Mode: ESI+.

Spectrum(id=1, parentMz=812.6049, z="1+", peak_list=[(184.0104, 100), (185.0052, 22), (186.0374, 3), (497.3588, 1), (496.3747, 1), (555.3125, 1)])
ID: Best ion formula, uncertain: C46H85NO8P+. The selected precursor is its M+2 isotope peak. Eluted at 1207 s.

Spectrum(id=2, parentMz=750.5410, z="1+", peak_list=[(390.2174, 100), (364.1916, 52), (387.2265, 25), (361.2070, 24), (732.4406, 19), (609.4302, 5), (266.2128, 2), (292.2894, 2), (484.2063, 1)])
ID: Best ion formula, uncertain: C43H77NO7P+. Likely class: Glycerophospholipids. This scan alone may not settle the call. (p = 0.79). Eluted at 1215 s.
Assigned peaks: 364.1916 C23H26NO3+

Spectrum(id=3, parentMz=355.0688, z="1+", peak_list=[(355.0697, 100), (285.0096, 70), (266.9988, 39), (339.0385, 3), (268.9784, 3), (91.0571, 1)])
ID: Likely siloxane background ion. (p = 0.95). Eluted at 1217 s.

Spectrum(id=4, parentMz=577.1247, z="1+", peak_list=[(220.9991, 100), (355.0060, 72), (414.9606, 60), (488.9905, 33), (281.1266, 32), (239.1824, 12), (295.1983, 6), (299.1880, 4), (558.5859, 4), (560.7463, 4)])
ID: Likely siloxane background ion. This scan alone may not settle the call. (p = 0.93). Eluted at 1218 s.

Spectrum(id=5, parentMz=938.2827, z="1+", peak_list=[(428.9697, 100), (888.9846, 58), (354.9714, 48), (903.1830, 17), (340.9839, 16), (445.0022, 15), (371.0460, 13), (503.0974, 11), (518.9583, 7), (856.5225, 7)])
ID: Likely siloxane background ion. This scan alone may not settle the call. (p = 0.93). Eluted at 1218 s.

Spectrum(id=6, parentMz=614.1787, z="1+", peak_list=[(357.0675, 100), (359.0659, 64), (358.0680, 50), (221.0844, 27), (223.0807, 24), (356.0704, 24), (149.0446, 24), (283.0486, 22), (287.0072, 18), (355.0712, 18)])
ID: Low-mass fragments fit 149.0446 C5H9O5+. No formula scored well. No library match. Eluted at 1224 s.

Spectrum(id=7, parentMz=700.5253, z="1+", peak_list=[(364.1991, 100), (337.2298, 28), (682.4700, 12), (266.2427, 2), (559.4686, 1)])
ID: Best ion formula, uncertain: C39H75NO7P+. Eluted at 1230 s.

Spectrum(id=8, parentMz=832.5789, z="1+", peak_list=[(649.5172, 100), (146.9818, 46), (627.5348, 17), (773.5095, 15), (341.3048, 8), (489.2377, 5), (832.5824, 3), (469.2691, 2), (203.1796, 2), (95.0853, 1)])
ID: Tentatively the lipid PC 38:4 (C46H84NO8P, [M+Na]+). (p = 0.50). Eluted at 1238 s.
Assigned peaks: 146.9818 C2H5NaO4P+; 341.3048 C21H41O3+; 489.2377 C25H39NaO6P+; 627.5348 C41H71O4+; 773.5095 C43H75NaO8P+ (loss of C3H9N); 832.5824 precursor

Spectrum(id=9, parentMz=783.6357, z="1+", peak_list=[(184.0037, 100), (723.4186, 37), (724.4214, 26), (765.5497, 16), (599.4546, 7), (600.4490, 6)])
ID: Best ion formula, uncertain: C45H88N2O6P+. This scan alone may not settle the call. Eluted at 1243 s.

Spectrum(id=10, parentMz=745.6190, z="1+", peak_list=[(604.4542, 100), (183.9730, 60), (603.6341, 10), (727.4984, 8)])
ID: The ion is C42H86N2O6P+. This scan alone may not settle the call. Eluted at 1258 s.

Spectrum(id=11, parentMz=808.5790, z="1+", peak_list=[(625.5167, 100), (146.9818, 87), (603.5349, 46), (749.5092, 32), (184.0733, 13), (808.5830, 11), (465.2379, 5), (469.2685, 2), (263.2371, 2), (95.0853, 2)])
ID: Likely formula C44H84NO8P ([M+Na]+, ion C44H84NNaO8P+). Likely class: Glycerophospholipids. (p = 0.70). Eluted at 1259 s.
Assigned peaks: 146.9818 C2H5NaO4P+; 465.2379 C23H39NaO6P+; 603.5349 C39H71O4+; 749.5092 C41H75NaO8P+ (loss of C3H9N); 808.5830 precursor

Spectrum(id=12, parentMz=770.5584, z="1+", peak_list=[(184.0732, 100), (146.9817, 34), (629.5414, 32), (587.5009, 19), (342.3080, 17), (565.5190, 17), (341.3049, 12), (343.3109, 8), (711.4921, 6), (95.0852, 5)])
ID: Neutral losses: C2H8NO4P to 629.5414. Low-mass fragments fit 95.0852 C7H11+. No formula scored well. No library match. Eluted at 1268 s.

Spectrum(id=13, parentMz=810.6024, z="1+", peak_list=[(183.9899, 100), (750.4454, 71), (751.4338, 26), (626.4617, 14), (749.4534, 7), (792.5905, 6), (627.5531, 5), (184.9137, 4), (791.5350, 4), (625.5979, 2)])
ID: Best ion formula, uncertain: C46H85NO8P+. This scan alone may not settle the call. Some main peaks are unassigned, so the spectrum may be mixed. Eluted at 1270 s.

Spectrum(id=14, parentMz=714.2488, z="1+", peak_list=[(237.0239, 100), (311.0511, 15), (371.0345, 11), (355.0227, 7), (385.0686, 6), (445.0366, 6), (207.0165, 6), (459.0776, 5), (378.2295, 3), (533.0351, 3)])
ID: Ranked ion formulas (unconfirmed): C34H40N3O14+ (score 0.11, explains 82%). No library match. Eluted at 1270 s.

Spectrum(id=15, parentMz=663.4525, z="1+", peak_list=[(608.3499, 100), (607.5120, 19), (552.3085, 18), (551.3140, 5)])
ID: The ion is C42H64O4P+. This scan alone may not settle the call. Some main peaks are unassigned, so the spectrum may be mixed. Eluted at 1270 s.

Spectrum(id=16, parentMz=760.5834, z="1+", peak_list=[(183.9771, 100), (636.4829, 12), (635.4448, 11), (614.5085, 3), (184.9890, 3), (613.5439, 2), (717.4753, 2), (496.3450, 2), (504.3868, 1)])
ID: Best ion formula, uncertain: C42H83NO8P+. (p = 0.66). Eluted at 1274 s.

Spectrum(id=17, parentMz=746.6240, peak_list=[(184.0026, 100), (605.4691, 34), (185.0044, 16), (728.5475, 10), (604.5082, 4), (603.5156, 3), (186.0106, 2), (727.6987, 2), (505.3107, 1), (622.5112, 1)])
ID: Best ion formula, uncertain: C42H86N2O6P+. The selected precursor is its M+1 isotope peak. Eluted at 1277 s.

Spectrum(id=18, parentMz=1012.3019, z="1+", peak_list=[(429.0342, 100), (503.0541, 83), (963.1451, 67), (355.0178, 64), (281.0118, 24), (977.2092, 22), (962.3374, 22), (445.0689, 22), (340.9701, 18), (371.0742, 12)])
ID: Likely siloxane background ion. This scan alone may not settle the call. (p = 0.93). Eluted at 1287 s.

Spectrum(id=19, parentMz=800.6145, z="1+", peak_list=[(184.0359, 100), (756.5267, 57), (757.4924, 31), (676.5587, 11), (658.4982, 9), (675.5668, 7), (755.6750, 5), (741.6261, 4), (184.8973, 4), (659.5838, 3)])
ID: Best ion formula, uncertain: C45H87NO8P+. (p = 0.64). Eluted at 1287 s.
Assigned peaks: 184.0359 C4H11NO5P+; 675.5668 C39H80O6P+

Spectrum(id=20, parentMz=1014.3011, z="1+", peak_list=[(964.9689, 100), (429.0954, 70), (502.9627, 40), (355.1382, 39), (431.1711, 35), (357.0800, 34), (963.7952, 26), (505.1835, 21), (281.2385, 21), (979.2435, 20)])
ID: Likely siloxane background ion. This scan alone may not settle the call. (p = 0.93). Eluted at 1289 s.

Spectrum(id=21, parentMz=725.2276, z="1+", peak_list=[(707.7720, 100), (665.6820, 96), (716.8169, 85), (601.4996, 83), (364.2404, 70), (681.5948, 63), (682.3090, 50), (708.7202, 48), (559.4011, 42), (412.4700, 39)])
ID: Best ion formula, uncertain: C33H41O18+. This scan alone may not settle the call. Some main peaks are unassigned, so the spectrum may be mixed. Eluted at 1294 s.

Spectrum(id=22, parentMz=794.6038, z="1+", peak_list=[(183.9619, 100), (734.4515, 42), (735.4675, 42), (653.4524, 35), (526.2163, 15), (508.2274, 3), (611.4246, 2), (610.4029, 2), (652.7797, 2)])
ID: Best ion formula, uncertain: C46H85NO7P+. Some main peaks are unassigned, so the spectrum may be mixed. Eluted at 1295 s.

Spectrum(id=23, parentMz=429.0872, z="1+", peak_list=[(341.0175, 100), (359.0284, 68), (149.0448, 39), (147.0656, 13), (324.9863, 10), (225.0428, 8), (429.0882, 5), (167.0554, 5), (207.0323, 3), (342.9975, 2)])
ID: Likely siloxane background ion. (p = 0.95). Eluted at 1295 s.

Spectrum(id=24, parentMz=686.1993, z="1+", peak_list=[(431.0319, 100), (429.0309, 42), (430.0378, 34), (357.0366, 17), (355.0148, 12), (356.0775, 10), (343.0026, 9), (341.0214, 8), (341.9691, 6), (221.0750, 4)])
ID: Likely siloxane background ion. This scan alone may not settle the call. (p = 0.93). Eluted at 1300 s.

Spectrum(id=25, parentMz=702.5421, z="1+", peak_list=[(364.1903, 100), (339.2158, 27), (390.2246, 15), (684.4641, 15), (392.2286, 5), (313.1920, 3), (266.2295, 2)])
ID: The ion is C39H77NO7P+. This scan alone may not settle the call. Eluted at 1304 s.

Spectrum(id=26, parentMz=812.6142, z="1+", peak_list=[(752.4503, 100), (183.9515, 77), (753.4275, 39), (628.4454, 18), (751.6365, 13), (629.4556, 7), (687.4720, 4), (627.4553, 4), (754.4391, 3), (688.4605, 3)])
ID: Best ion formula, uncertain: C46H87NO8P+. This scan alone may not settle the call. Some main peaks are unassigned, so the spectrum may be mixed. Eluted at 1315 s.

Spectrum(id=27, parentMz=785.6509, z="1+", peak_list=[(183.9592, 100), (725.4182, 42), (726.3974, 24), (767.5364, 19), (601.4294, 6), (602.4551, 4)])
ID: Best ion formula, uncertain: C45H90N2O6P+. Some main peaks are unassigned, so the spectrum may be mixed. Eluted at 1317 s.

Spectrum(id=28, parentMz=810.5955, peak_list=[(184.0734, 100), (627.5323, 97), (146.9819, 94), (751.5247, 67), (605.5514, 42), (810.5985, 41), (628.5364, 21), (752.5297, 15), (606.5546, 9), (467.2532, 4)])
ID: The ion is C44H86NNaO8P+. This scan alone may not settle the call. (p = 0.92). Eluted at 1318 s.
Assigned peaks: 146.9819 C2H5NaO4P+; 605.5514 C39H73O4+; 751.5247 C41H77NaO8P+ (loss of C3H9N); 810.5985 precursor

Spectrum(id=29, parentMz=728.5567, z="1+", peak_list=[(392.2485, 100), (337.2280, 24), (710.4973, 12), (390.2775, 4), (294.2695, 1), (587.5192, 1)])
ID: Tentatively the lipid PE 36:1 (C41H80NO8P, [M+H-H2O]+). (p = 0.68). Eluted at 1323 s.

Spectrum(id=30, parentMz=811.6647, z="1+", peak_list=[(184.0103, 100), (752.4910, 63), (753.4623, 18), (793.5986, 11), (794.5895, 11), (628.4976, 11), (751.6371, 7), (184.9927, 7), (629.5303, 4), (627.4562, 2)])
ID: Best ion formula, uncertain: C47H92N2O6P+. This scan alone may not settle the call. Eluted at 1327 s.

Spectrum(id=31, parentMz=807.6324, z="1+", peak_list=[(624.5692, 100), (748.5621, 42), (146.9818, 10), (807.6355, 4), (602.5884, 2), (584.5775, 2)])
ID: Tentatively the lipid SM 40:2;O2 (C45H89N2O6P, [M+Na]+). (p = 0.51). Eluted at 1334 s.
Assigned peaks: 146.9818 C2H5NaO4P+; 748.5621 C42H80NNaO6P+ (loss of C3H9N); 807.6355 precursor

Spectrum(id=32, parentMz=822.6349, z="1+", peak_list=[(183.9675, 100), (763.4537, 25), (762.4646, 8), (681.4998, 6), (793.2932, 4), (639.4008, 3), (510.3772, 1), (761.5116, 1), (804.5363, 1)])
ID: Best ion formula, uncertain: C48H89NO7P+. This scan alone may not settle the call. Some main peaks are unassigned, so the spectrum may be mixed. Eluted at 1338 s.

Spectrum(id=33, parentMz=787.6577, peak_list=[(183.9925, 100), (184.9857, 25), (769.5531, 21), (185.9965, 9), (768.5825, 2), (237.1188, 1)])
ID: Best ion formula, uncertain: C45H90N2O6P+. The selected precursor is its M+2 isotope peak. (p = 0.64). Eluted at 1340 s.

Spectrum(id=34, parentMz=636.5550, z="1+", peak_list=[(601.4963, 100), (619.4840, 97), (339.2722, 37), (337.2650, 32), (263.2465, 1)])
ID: Best ion formula, uncertain: C39H74NO5+. This scan alone may not settle the call. Some main peaks are unassigned, so the spectrum may be mixed. Eluted at 1344 s.

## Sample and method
Source: Homo sapiens
MS platform: LTQ Velos ETD
Sample: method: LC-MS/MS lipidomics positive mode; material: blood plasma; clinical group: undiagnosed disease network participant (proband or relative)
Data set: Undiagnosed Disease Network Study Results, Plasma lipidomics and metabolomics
